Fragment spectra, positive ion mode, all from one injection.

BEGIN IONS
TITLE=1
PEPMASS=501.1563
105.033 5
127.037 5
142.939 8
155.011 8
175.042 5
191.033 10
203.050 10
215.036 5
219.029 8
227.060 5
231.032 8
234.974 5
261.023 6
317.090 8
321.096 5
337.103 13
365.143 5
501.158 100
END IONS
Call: Ion formula probably C20H30NaO13+. A better scan would help confirm this. Eluted at 19 s.

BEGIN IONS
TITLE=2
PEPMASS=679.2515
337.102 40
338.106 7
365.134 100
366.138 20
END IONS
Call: Tentative formulas, best first: C28H43N2O17+ (score 0.10, explains 100%). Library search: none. Eluted at 38 s.

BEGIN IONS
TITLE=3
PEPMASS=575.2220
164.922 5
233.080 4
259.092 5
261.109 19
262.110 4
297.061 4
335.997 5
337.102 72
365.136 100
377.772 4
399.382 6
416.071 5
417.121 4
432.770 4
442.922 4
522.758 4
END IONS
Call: C31H36NaO9+; most likely C31H36O9 as [M+Na]+. No structure assigned. A better scan would help confirm this. Estimated probability 0.74. Eluted at 107 s.
Assigned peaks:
- m/z 233.080 C13H13O4+
- m/z 259.092 C13H16NaO4+
- m/z 261.109 C13H18NaO4+

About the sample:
Source: Homo sapiens
Acquired on: maXis
Study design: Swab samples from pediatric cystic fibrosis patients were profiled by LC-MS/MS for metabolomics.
Clinical group: pediatric cystic fibrosis
Method: maXis LC-MS/MS
Title: Pediatric CF samples
